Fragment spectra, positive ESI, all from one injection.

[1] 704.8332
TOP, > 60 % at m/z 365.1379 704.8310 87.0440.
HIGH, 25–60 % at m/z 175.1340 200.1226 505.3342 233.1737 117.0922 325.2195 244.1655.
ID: Low-mass fragments fit 87.0440 C4H7O2+. Formula: undetermined. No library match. RT 10.5 min.

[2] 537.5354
TOP, > 60 % at m/z 282.2793 [C18H36NO+] 537.5343 [C34H69N2O2+ (precursor)].
HIGH, 25–60 % at m/z 283.2832.
MID, 5–25 % at m/z 299.3051 [C18H39N2O+] 281.2940 [C18H37N2+].
LOW, ≤ 5 % at m/z 284.2839 254.2455 300.3151 499.2660 310.3121.
ID: [M+H]+ of C34H68N2O2; a weak lead is N-[2-(hexadecanoylamino)ethyl]hexadecanamide, CCCCCCCCCCCCCCCC(=O)NCCNC(=O)CCCCCCCCCCCCCCC or something close to it. A better scan would help confirm this. Confidence 0.70. RT 10.4 min.
Structure candidates for C34H68N2O2 [M+H]+, most likely first: N-[2-(hexadecanoylamino)ethyl]hexadecanamide, CCCCCCCCCCCCCCCC(=O)NCCNC(=O)CCCCCCCCCCCCCCC (0.70) | not listed (0.30)

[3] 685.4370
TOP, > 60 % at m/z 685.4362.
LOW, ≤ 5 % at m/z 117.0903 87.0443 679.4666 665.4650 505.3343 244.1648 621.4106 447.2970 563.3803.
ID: Best ion formula, uncertain: C42H63NaO4P+. This ion alone may not settle the call. RT 10.3 min.

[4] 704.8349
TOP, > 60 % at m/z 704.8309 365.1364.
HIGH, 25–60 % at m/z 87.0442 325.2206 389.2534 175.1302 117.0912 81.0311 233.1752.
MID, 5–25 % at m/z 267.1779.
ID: Low-mass fragments fit 117.0912 C6H13O2+, 87.0442 C4H7O2+. Formula: undetermined. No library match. RT 10.5 min.

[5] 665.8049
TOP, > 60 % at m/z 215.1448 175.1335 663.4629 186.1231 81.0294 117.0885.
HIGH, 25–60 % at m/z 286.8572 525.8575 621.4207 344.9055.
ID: Reads as inorganic or metal-containing ion. A better scan would help confirm this. Confidence 0.78. RT 9.9 min.

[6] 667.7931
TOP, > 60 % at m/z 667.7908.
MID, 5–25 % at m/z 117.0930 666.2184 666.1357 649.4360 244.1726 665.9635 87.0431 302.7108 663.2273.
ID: Reads as inorganic or metal-containing ion. A better scan would help confirm this. Confidence 0.73. RT 9.9 min.

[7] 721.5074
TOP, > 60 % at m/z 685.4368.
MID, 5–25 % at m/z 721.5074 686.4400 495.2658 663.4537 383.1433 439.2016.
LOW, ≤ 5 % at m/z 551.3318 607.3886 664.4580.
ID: Best ion formula, uncertain: C44H70N2O4P+. This ion alone may not settle the call. Much of the strong signal is not assigned to this ion. RT 10.3 min.

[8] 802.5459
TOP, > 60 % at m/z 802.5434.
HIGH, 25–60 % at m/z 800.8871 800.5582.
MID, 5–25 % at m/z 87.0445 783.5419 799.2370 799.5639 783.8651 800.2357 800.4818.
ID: Low-mass fragments fit 87.0445 C4H7O2+. Formula: undetermined. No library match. RT 10.1 min.

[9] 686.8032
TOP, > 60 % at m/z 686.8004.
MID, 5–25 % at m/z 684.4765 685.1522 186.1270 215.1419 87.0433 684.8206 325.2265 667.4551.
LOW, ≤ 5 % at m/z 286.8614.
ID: Low-mass fragments fit 87.0433 C4H7O2+. Formula: undetermined. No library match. RT 10.1 min.

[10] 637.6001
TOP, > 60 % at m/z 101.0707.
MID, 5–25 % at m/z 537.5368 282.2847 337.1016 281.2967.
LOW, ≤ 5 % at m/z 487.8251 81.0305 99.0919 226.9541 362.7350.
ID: Reads as inorganic or metal-containing ion. A better scan would help confirm this. Confidence 0.78. RT 10.5 min.

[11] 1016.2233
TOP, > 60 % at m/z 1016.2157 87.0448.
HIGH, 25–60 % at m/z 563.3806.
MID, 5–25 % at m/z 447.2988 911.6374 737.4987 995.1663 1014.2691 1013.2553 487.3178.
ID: Low-mass fragments fit 87.0448 C4H7O2+. Formula: undetermined. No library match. RT 10.2 min.

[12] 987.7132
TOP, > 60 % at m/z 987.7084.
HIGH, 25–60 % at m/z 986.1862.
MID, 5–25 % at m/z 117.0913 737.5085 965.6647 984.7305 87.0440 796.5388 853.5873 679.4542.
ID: Low-mass fragments fit 117.0913 C6H13O2+, 87.0440 C4H7O2+. Formula: undetermined. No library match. RT 10.0 min.

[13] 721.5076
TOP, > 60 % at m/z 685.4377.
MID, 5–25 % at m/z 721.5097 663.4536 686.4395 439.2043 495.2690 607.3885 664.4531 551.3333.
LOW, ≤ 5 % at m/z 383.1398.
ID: Best ion formula, uncertain: C44H70N2O4P+. This ion alone may not settle the call. Much of the strong signal is not assigned to this ion. RT 10.3 min.

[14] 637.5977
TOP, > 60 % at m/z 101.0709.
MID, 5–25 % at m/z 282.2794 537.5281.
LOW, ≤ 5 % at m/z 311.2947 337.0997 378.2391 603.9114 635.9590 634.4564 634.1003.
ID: Reads as inorganic or metal-containing ion. A better scan would help confirm this. Confidence 0.75. RT 10.4 min.

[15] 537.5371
TOP, > 60 % at m/z 282.2791 [C18H36NO+] 537.5347 [C34H69N2O2+ (precursor)].
MID, 5–25 % at m/z 283.2828 281.2977 299.3067 [C18H39N2O+].
LOW, ≤ 5 % at m/z 282.2310 284.2869 535.3990 523.3985 299.3689.
ID: [M+H]+ of C34H68N2O2; a weak lead is N-[2-(hexadecanoylamino)ethyl]hexadecanamide, CCCCCCCCCCCCCCCC(=O)NCCNC(=O)CCCCCCCCCCCCCCC or something close to it. A better scan would help confirm this. Confidence 0.69. RT 10.4 min.
Structure candidates for C34H68N2O2 [M+H]+, most likely first: N-[2-(hexadecanoylamino)ethyl]hexadecanamide, CCCCCCCCCCCCCCCC(=O)NCCNC(=O)CCCCCCCCCCCCCCC (0.69) | not listed (0.31)

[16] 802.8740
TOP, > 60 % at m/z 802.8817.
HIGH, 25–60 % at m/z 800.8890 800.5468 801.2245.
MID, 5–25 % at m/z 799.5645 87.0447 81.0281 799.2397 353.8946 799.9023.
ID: Low-mass fragments fit 87.0447 C4H7O2+. Formula: undetermined. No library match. RT 10.1 min.

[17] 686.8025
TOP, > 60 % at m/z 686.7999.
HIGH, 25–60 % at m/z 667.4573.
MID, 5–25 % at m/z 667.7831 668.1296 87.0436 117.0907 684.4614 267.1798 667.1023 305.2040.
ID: Low-mass fragments fit 87.0436 C4H7O2+. Formula: undetermined. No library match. RT 10.1 min.

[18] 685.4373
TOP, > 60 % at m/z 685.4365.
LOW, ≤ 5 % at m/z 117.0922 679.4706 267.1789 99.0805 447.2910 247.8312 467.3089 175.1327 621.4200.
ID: Best ion formula, uncertain: C42H63NaO4P+. This ion alone may not settle the call. RT 10.3 min.

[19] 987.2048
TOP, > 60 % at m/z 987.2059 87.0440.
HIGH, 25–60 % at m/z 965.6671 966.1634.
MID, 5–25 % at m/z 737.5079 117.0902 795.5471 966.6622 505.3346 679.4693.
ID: Low-mass fragments fit 87.0440 C4H7O2+. Formula: undetermined. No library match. RT 10.0 min.

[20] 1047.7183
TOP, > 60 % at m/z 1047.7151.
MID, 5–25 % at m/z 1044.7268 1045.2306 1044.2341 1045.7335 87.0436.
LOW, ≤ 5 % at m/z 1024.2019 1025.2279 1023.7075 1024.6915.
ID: Low-mass fragments fit 87.0436 C4H7O2+. Formula: undetermined. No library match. RT 10.5 min.

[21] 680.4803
TOP, > 60 % at m/z 663.4545 [C42H64O4P+ loss of NH3].
HIGH, 25–60 % at m/z 365.1375 664.4584 495.2672 [C30H40O4P+] 607.3895 [C38H56O4P+ loss of C4H11N] 551.3280 [C34H48O4P+] 439.2036 [C26H32O4P+].
MID, 5–25 % at m/z 337.1068 677.4067 383.1434.
ID: [M+NH4]+ of C42H63O4P, probably Tris(2,4-di-tert-butylphenyl)phosphate, CC(C)(C)c1ccc(OP(=O)(Oc2ccc(C(C)(C)C)cc2C(C)(C)C)Oc2ccc(C(C)(C)C)cc2C(C)(C)C)c(C(C)(C)C)c1. Confidence 0.77. RT 10.3 min.
Structure candidates for C42H63O4P [M+NH4]+, most likely first: Tris(2,4-di-tert-butylphenyl)phosphate, CC(C)(C)c1ccc(OP(=O)(Oc2ccc(C(C)(C)C)cc2C(C)(C)C)Oc2ccc(C(C)(C)C)cc2C(C)(C)C)c(C(C)(C)C)c1 (0.77) | not listed (0.23)

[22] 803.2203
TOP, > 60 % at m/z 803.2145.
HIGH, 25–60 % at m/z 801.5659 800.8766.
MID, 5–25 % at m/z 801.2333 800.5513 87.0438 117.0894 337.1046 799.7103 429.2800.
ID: Low-mass fragments fit 87.0438 C4H7O2+. Formula: undetermined. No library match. RT 10.2 min.

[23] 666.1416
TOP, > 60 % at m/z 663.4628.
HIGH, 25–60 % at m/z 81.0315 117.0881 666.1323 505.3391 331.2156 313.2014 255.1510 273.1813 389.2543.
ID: Reads as inorganic or metal-containing ion. A better scan would help confirm this. Confidence 0.77. RT 9.9 min.

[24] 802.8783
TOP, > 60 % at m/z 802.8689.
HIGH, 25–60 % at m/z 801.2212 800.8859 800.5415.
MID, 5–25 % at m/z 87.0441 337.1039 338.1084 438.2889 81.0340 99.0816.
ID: Low-mass fragments fit 87.0441 C4H7O2+, 81.0340 C5H5O+. Formula: undetermined. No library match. RT 10.0 min.

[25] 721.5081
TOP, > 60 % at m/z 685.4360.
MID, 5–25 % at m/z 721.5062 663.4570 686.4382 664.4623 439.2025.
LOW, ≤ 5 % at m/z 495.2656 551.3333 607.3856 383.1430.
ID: Best ion formula, uncertain: C44H70N2O4P+. This ion alone may not settle the call. Much of the strong signal is not assigned to this ion. RT 10.3 min.

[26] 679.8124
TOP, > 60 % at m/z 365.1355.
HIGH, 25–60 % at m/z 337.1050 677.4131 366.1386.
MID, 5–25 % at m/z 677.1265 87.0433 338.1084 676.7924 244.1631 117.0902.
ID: Low-mass fragments fit 87.0433 C4H7O2+. Formula: undetermined. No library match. RT 10.2 min.

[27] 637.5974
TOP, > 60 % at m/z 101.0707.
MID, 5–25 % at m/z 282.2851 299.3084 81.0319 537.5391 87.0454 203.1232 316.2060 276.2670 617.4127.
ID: Reads as inorganic or metal-containing ion. A better scan would help confirm this. Confidence 0.73. RT 10.4 min.

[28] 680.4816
TOP, > 60 % at m/z 663.4545 [C42H64O4P+ loss of NH3] 495.2668 [C30H40O4P+].
HIGH, 25–60 % at m/z 664.4593 [C42H65O4P+•] 551.3276 [C34H48O4P+] 439.2039 [C26H32O4P+] 607.3911 [C38H56O4P+ loss of C4H11N] 365.1360 383.1413 [C22H24O4P+].
MID, 5–25 % at m/z 337.1050 496.2682.
ID: [M+NH4]+ of C42H63O4P, probably Tris(2,4-di-tert-butylphenyl)phosphate, CC(C)(C)c1ccc(OP(=O)(Oc2ccc(C(C)(C)C)cc2C(C)(C)C)Oc2ccc(C(C)(C)C)cc2C(C)(C)C)c(C(C)(C)C)c1. Confidence 0.72. RT 10.3 min.
Structure candidates for C42H63O4P [M+NH4]+, most likely first: Tris(2,4-di-tert-butylphenyl)phosphate, CC(C)(C)c1ccc(OP(=O)(Oc2ccc(C(C)(C)C)cc2C(C)(C)C)Oc2ccc(C(C)(C)C)cc2C(C)(C)C)c(C(C)(C)C)c1 (0.72) | not listed (0.28)

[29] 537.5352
TOP, > 60 % at m/z 282.2802 [C18H36NO+] 537.5347 [C34H69N2O2+ (precursor)].
MID, 5–25 % at m/z 281.2949 [C18H37N2+] 299.3069 [C18H39N2O+] 283.2822.
LOW, ≤ 5 % at m/z 300.3096 254.2487 284.2802 282.2111.
ID: [M+H]+ of C34H68N2O2; a weak lead is N-[2-(hexadecanoylamino)ethyl]hexadecanamide, CCCCCCCCCCCCCCCC(=O)NCCNC(=O)CCCCCCCCCCCCCCC or something close to it. Confidence 0.68. RT 10.4 min.
Structure candidates for C34H68N2O2 [M+H]+, most likely first: N-[2-(hexadecanoylamino)ethyl]hexadecanamide, CCCCCCCCCCCCCCCC(=O)NCCNC(=O)CCCCCCCCCCCCCCC (0.68) | not listed (0.32)

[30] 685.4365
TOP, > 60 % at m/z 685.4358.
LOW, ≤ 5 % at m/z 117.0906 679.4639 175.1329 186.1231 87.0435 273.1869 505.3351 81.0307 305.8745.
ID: Best ion formula, uncertain: C42H63NaO4P+. This ion alone may not settle the call. RT 10.2 min.

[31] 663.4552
TOP, > 60 % at m/z 663.4554 [C42H64O4P+ (precursor)] 495.2666 [C30H40O4P+] 551.3267 [C34H48O4P+].
HIGH, 25–60 % at m/z 607.3923 [C38H56O4P+ loss of C4H8] 439.2016 [C26H32O4P+] 383.1420 [C22H24O4P+].
MID, 5–25 % at m/z 440.2147 552.3273 327.0757 [C18H16O4P+] 608.4025.
ID: [M+H]+ of C42H63O4P, probably Tris(2,4-di-tert-butylphenyl)phosphate, CC(C)(C)c1ccc(OP(=O)(Oc2ccc(C(C)(C)C)cc2C(C)(C)C)Oc2ccc(C(C)(C)C)cc2C(C)(C)C)c(C(C)(C)C)c1. Confidence 0.79. RT 10.3 min.
Structure candidates for C42H63O4P [M+H]+, most likely first: Tris(2,4-di-tert-butylphenyl)phosphate, CC(C)(C)c1ccc(OP(=O)(Oc2ccc(C(C)(C)C)cc2C(C)(C)C)Oc2ccc(C(C)(C)C)cc2C(C)(C)C)c(C(C)(C)C)c1 (0.79) | tris(2,5-ditert-butylphenyl) phosphate, CC(C)(C)c1ccc(C(C)(C)C)c(OP(=O)(Oc2cc(C(C)(C)C)ccc2C(C)(C)C)Oc2cc(C(C)(C)C)ccc2C(C)(C)C)c1 (0.04) | tris(2,6-ditert-butylphenyl) phosphate, CC(C)(C)c1cccc(C(C)(C)C)c1OP(=O)(Oc1c(C(C)(C)C)cccc1C(C)(C)C)Oc1c(C(C)(C)C)cccc1C(C)(C)C (0.04) | not listed (0.13)

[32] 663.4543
TOP, > 60 % at m/z 663.4565 [C42H64O4P+ (precursor)] 495.2685.
HIGH, 25–60 % at m/z 439.2021 [C26H32O4P+] 551.3290 [C34H48O4P+] 383.1401 [C22H24O4P+] 607.3889 [C38H56O4P+ loss of C4H8] 496.2728 327.0782.
MID, 5–25 % at m/z 552.3317 251.0486.
ID: [M+H]+ of C42H63O4P, probably Tris(2,4-di-tert-butylphenyl)phosphate, CC(C)(C)c1ccc(OP(=O)(Oc2ccc(C(C)(C)C)cc2C(C)(C)C)Oc2ccc(C(C)(C)C)cc2C(C)(C)C)c(C(C)(C)C)c1. Confidence 0.80. RT 10.3 min.
Structure candidates for C42H63O4P [M+H]+, most likely first: Tris(2,4-di-tert-butylphenyl)phosphate, CC(C)(C)c1ccc(OP(=O)(Oc2ccc(C(C)(C)C)cc2C(C)(C)C)Oc2ccc(C(C)(C)C)cc2C(C)(C)C)c(C(C)(C)C)c1 (0.80) | not listed (0.20)

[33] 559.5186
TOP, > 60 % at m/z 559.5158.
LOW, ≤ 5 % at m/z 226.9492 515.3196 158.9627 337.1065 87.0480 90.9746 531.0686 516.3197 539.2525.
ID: Composition C34H68N2NaO2+; not identified further. This ion alone may not settle the call. RT 10.4 min.

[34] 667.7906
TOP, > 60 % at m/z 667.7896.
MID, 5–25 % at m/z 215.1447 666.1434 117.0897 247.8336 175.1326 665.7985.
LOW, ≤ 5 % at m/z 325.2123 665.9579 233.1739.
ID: Reads as inorganic or metal-containing ion. A better scan would help confirm this. Confidence 0.78. RT 9.9 min.

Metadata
Organism: Homo sapiens
MS platform: maXis
Preparation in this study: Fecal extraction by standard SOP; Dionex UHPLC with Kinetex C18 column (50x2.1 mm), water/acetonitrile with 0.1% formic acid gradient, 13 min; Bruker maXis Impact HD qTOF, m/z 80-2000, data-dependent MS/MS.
Material: feces
Study: Danone fermentation study
Repository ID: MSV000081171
